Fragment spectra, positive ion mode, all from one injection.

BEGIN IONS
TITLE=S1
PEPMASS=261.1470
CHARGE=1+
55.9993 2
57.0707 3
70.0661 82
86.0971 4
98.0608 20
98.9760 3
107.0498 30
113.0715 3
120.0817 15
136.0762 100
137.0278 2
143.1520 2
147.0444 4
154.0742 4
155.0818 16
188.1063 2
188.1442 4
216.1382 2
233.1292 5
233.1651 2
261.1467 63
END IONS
Small ions: 107.0498 C7H7O+, 98.0608 C5H8NO+. Formula: undetermined. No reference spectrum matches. Observed at 13.2 min.

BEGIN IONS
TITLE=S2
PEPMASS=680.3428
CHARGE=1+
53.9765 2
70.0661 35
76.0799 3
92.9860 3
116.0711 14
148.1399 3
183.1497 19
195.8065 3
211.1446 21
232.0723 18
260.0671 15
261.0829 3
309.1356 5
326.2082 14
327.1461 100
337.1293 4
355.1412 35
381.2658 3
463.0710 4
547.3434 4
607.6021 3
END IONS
Tentative composition C34H46N7O8+. (p = 0.58). Observed at 13.2 min.
Assigned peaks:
337.1293 C17H21O7+
326.2082 C16H28N3O4+
260.0671 C12H10N3O4+
232.0723 C11H10N3O3+
211.1446 C11H19N2O2+
183.1497 C10H19N2O+
116.0711 C5H10NO2+
70.0661 C4H8N+

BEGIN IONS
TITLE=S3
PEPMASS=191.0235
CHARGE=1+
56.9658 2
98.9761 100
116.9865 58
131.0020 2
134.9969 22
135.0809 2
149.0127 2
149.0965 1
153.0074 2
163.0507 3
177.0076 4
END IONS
Probably not a sample metabolite as such: calcium adduct ion, CaC5H11O5+. (p = 0.88). Observed at 13.2 min.

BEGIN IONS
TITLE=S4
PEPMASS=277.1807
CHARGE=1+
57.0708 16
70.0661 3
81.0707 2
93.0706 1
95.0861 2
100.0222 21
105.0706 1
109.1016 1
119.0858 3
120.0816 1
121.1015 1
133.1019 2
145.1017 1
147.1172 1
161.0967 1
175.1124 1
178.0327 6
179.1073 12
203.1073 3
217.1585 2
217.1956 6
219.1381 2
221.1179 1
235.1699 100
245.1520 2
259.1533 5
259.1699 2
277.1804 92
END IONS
Ion C17H25O3+, likely [M+H]+ of C17H24O3; structure open. (p = 0.78). Observed at 13.2 min.
Chance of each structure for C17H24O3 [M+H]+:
(2,6-ditert-butyl-4-formylphenyl) acetate, CC(=O)Oc1c(C(C)(C)C)cc(C=O)cc1C(C)(C)C: 0.20
(2,4-ditert-butyl-6-formylphenyl) acetate, CC(=O)Oc1c(C=O)cc(C(C)(C)C)cc1C(C)(C)C: 0.05
(3,6-ditert-butyl-2-formylphenyl) acetate, CC(=O)Oc1c(C(C)(C)C)ccc(C(C)(C)C)c1C=O: 0.03
CC(=O)OC=C1C=C(C(C)(C)C)C(=O)C(C(C)(C)C)=C1: 0.03
something else: 0.69
Assigned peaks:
277.1804 C17H25O3+ (precursor)
235.1699 C15H23O2+ (C2H2O lost)
179.1073 C11H15O2+ (C6H10O lost)
57.0708 C4H9+

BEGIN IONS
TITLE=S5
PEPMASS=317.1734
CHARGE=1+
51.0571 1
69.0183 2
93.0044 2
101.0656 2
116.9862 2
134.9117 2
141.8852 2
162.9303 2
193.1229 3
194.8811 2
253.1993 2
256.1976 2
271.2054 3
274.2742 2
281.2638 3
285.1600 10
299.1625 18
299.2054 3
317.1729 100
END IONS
Tentative composition C17H26NaO4+. Observed at 13.2 min.

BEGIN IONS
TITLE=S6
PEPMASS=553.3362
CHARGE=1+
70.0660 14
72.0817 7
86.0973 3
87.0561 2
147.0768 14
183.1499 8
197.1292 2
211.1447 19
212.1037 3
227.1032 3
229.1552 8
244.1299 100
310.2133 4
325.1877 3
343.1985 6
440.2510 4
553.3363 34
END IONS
Tentatively CC(C)CC(N)C(=O)N1CCCC1C(=O)NC(C(=O)N1CCCC1C(=O)NC(CCC(N)=O)C(=O)O)C(C)C or a related isomer (C26H44N6O7, [M+H]+). (p = 0.52). Observed at 13.2 min.
Chance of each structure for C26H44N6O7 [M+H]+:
CC(C)CC(N)C(=O)N1CCCC1C(=O)NC(C(=O)N1CCCC1C(=O)NC(CCC(N)=O)C(=O)O)C(C)C: 0.33
something else: 0.67
Assigned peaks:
553.3363 C26H45N6O7+ (precursor)
440.2510 C20H34N5O6+
343.1985 C15H27N4O5+
310.2133 C16H28N3O3+
244.1299 C10H18N3O4+
229.1552 C11H21N2O3+
211.1447 C11H19N2O2+
183.1499 C10H19N2O+
147.0768 C5H11N2O3+
72.0817 C4H10N+
70.0660 C4H8N+

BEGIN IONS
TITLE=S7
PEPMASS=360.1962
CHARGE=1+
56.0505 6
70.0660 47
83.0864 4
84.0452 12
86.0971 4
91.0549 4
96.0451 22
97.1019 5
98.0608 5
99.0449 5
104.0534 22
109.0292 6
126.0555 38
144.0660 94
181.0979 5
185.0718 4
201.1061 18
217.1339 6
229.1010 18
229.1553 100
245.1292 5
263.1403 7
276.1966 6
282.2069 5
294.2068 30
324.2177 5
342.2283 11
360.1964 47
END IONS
Ion C16H30N3O4S+, likely [M+H]+ of C16H29N3O4S; structure open. (p = 0.90). Observed at 13.2 min.
Chance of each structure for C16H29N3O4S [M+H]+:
Met-Pro-Ile, CCC(C)C(NC(=O)C1CCCN1C(=O)C(N)CCSC)C(=O)O: 0.36
Met-Pro-Leu, CSCCC(N)C(=O)N1CCCC1C(=O)NC(CC(C)C)C(=O)O: 0.10
Pro-Met-Ile, CCC(C)C(NC(=O)C(CCSC)NC(=O)C1CCCN1)C(=O)O: 0.07
something else: 0.47
Assigned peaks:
360.1964 C16H30N3O4S+ (precursor)
282.2069 C16H28NO3+ (H2N2OS lost)
263.1403 C14H19N2O3+ (C2H11NOS lost)
245.1292 C14H17N2O2+
229.1553 C11H21N2O3+
229.1010 C10H17N2O2S+
217.1339 C13H17N2O+
201.1061 C9H17N2OS+
181.0979 C9H13N2O2+
144.0660 C6H10NO3+
126.0555 C6H8NO2+
109.0292 C6H5O2+
104.0534 C4H10NS+
99.0449 C5H7O2+
98.0608 C5H8NO+
97.1019 C7H13+
96.0451 C5H6NO+
84.0452 C4H6NO+
83.0864 C6H11+
70.0660 C4H8N+
56.0505 C3H6N+

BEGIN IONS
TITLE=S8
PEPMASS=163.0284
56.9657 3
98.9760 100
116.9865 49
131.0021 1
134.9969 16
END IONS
Likely inorganic or metal-containing ion. (p = 0.80). Observed at 13.3 min.

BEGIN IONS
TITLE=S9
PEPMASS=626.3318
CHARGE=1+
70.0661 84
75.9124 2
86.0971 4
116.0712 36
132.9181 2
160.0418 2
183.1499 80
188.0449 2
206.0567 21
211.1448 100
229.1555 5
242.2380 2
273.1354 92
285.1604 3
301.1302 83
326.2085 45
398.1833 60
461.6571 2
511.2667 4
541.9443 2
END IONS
Ion C31H44N7O7+, likely [M+H]+ of C31H43N7O7; structure open. (p = 0.83). Observed at 13.3 min.
Assigned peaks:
398.1833 C20H24N5O4+
326.2085 C16H28N3O4+
229.1555 C11H21N2O3+
211.1448 C11H19N2O2+
206.0567 C9H8N3O3+
183.1499 C10H19N2O+
116.0712 C5H10NO2+
70.0661 C4H8N+

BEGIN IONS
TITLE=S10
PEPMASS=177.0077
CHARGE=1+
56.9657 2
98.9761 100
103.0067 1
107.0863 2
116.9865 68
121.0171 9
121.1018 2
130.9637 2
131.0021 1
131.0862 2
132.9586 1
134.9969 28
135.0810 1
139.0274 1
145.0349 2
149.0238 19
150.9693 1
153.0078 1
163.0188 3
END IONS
Probably not a sample metabolite as such: calcium adduct ion, CaC4H9O5+. (p = 0.91). Observed at 13.3 min.

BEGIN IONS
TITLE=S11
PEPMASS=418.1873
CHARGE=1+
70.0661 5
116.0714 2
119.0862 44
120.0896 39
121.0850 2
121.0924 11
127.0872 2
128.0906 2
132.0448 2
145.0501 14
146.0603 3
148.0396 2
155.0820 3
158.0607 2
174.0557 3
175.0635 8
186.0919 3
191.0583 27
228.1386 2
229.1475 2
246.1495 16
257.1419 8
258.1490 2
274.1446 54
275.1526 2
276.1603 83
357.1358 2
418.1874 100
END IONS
Small ions: 145.0501 C6H9O4+, 119.0862 C9H11+. Formula: undetermined. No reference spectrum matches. Observed at 13.3 min.

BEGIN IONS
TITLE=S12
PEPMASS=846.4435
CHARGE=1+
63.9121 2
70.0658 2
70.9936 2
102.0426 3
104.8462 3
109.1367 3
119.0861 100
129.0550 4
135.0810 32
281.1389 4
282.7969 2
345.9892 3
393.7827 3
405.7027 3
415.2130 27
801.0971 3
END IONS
Small ions: 135.0810 C9H11O+, 119.0861 C9H11+. Formula: undetermined. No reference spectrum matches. Observed at 13.3 min.

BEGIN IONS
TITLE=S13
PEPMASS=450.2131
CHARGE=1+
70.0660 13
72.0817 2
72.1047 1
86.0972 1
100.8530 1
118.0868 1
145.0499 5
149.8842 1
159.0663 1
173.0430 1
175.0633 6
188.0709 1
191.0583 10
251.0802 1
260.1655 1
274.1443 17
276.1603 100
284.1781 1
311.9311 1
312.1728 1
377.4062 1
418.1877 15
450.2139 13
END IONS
Tentative composition C23H32NO8+. (p = 0.57). Observed at 13.3 min.
Assigned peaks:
450.2139 C23H32NO8+ (precursor)
418.1877 C22H28NO7+ (CH4O lost)
276.1603 C16H22NO3+
274.1443 C16H20NO3+
191.0583 C10H9NO3+•
145.0499 C6H9O4+
70.0660 C4H8N+

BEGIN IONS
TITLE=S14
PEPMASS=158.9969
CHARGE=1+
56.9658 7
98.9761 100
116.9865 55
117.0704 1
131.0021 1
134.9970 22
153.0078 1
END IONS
Likely inorganic or metal-containing ion. (p = 0.80). Observed at 13.4 min.

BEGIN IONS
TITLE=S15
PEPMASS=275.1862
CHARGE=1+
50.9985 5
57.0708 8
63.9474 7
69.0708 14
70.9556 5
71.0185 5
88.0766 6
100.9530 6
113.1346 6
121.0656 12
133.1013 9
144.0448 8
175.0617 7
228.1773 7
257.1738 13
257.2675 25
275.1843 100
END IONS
Formula: undetermined. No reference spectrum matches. Observed at 13.5 min.

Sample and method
Sample origin: Pseudomonas putida
Instrument: Q Exactive
Study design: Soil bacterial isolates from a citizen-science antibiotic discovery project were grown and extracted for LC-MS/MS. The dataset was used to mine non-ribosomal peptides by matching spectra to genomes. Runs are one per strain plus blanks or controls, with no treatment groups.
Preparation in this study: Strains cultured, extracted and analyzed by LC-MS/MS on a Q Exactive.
Sample: strain: NA-1
Dataset: Tiny Earth JGI strains Batch 1
Keywords: Tiny Earth, JGI, Antibiotic Discovery
Accession: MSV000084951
